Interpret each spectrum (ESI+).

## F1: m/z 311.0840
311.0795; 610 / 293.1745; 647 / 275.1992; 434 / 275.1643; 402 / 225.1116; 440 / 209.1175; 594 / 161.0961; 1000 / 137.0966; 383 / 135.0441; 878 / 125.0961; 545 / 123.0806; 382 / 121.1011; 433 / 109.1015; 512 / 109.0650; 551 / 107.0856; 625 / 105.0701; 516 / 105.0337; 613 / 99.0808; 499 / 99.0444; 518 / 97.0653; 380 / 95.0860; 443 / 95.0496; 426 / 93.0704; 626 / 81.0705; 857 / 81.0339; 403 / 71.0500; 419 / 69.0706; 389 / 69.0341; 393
Low-mass fragments fit 109.0650 C7H9O+, 107.0856 C8H11+, 93.0704 C7H9+. RT = 3.7 min

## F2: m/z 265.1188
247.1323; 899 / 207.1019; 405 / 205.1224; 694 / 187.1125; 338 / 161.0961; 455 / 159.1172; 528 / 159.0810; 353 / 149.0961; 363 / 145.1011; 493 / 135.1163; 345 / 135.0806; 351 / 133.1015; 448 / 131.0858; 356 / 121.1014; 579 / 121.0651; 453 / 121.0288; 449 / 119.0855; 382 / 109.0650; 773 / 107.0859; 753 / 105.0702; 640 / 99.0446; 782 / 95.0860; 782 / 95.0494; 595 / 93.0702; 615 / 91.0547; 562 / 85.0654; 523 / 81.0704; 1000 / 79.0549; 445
Tentative composition C13H17N2O4+. RT = 3.7 min

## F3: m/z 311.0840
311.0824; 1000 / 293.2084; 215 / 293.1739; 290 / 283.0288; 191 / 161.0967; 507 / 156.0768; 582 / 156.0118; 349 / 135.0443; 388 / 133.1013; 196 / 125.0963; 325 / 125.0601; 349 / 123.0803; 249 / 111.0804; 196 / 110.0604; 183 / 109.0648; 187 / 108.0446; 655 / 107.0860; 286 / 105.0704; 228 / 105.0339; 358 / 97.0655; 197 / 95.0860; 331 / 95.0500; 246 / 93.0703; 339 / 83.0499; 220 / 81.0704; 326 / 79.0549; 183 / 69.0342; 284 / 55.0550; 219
Low-mass fragments fit 125.0601 C7H9O2+, 108.0446 C6H6NO+, 93.0703 C7H9+. RT = 3.7 min

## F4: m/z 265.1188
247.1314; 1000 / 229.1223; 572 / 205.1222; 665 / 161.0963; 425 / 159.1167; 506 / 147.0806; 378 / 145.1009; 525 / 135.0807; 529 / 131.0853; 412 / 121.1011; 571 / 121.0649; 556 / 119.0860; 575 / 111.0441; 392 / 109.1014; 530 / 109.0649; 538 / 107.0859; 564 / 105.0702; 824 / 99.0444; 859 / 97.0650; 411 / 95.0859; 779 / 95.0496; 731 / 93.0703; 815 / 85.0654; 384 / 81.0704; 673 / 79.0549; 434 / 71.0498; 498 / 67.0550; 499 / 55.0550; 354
Ion formula C13H17N2O4+; adduct and structure open. This scan alone may not settle the call. RT = 3.7 min

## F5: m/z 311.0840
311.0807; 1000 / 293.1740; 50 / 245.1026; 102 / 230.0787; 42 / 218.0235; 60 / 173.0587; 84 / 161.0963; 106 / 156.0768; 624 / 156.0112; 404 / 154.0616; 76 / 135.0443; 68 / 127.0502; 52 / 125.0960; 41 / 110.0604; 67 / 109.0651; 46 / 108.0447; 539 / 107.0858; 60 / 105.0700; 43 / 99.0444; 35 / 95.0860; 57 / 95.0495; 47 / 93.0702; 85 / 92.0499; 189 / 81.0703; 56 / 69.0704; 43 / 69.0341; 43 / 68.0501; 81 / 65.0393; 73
Likely Sulfadimethoxine, COc1cc(NS(=O)(=O)c2ccc(N)cc2)nc(OC)n1 or a close isomer (C12H14N4O4S, [M+H]+). RT = 3.7 min.
Possible structures for C12H14N4O4S [M+H]+ (probability): Sulfadimethoxine, COc1cc(NS(=O)(=O)c2ccc(N)cc2)nc(OC)n1, p=0.36; Sulfadoxine, COc1ncnc(NS(=O)(=O)c2ccc(N)cc2)c1OC, p=0.11; sulphamoprine, COc1cc(OC)nc(NS(=O)(=O)c2ccc(N)cc2)n1, p=0.04; not listed, p=0.49

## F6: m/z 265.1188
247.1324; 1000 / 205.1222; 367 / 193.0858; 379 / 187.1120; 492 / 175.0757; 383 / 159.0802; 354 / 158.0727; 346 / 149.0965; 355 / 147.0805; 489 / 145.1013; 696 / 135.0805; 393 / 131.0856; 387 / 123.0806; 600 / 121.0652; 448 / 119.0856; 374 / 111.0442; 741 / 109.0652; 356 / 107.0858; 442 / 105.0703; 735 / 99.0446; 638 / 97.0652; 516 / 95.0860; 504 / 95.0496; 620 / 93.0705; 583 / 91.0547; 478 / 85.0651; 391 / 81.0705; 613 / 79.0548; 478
Ion formula C13H17N2O4+; adduct and structure open. RT = 3.7 min

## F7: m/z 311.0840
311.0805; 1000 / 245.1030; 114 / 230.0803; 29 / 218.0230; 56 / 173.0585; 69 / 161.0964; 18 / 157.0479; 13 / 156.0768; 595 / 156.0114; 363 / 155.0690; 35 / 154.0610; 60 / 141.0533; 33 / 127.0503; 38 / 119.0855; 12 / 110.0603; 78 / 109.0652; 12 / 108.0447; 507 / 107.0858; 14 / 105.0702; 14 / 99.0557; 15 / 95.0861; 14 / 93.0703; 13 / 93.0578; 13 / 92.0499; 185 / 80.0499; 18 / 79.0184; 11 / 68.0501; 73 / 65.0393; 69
Likely Sulfadimethoxine, COc1cc(NS(=O)(=O)c2ccc(N)cc2)nc(OC)n1 or a close isomer (C12H14N4O4S, [M+H]+). RT = 3.7 min.
Possible structures for C12H14N4O4S [M+H]+ (probability): Sulfadimethoxine, COc1cc(NS(=O)(=O)c2ccc(N)cc2)nc(OC)n1, p=0.37; Sulfadoxine, COc1ncnc(NS(=O)(=O)c2ccc(N)cc2)c1OC, p=0.11; sulphamoprine, COc1cc(OC)nc(NS(=O)(=O)c2ccc(N)cc2)n1, p=0.04; not listed, p=0.48

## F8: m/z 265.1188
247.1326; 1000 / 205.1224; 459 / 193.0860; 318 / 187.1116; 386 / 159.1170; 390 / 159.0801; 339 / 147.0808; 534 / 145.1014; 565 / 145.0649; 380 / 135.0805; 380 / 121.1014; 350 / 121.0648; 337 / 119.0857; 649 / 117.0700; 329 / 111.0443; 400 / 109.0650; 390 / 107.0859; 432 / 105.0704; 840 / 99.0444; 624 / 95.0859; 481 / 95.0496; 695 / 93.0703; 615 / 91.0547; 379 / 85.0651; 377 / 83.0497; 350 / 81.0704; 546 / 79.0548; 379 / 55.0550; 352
Ion formula C13H17N2O4+; adduct and structure open. This scan alone may not settle the call. RT = 3.7 min

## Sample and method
Source given for the study: chemicals
Instrument: Q Exactive Plus
Preparation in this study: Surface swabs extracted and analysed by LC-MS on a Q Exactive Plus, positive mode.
Sample metadata: door handle site: B; setting: door handle; material: surface swab; method: positive mode, Q Exactive Plus
Dataset: 06242021-swab-project- -run-by
Keywords: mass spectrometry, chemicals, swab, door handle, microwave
